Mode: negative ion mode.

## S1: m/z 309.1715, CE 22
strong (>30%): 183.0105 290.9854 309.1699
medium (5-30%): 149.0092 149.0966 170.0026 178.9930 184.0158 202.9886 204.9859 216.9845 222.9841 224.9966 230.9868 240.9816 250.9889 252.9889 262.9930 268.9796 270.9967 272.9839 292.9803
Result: Low-mass fragments fit 149.0966 C10H13O-. Formula: undetermined. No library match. The spectrum may be mixed. Eluted at 775 s.

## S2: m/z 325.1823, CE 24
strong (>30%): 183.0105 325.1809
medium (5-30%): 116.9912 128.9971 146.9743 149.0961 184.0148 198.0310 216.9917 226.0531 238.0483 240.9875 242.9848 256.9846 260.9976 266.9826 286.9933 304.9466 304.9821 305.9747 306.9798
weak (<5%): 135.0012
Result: Best ion formula, uncertain: C18H29O3S-. Eluted at 778 s.

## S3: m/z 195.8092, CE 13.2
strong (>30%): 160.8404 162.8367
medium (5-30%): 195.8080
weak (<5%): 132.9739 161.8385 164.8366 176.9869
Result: Reads as inorganic or metal-containing ion. (p = 0.80). Eluted at 777 s.

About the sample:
Source: Homo sapiens
Acquired on: Agilent 6550 QTOF
Preparation in this study: Chloroform-methanol (2:1) extraction split into aqueous and organic fractions, reconstituted in methanol-water with reserpine internal standard; HILIC and RPLC on Agilent 6550 Q-TOF, positive and negative ionization.
Study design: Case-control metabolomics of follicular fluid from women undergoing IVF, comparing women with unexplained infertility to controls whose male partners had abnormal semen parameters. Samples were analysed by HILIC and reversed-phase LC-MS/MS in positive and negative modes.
Material: follicular fluid
Method: RPLC negative mode
This injection: fertility status: Control; sample source: Follicular fluid
Dataset: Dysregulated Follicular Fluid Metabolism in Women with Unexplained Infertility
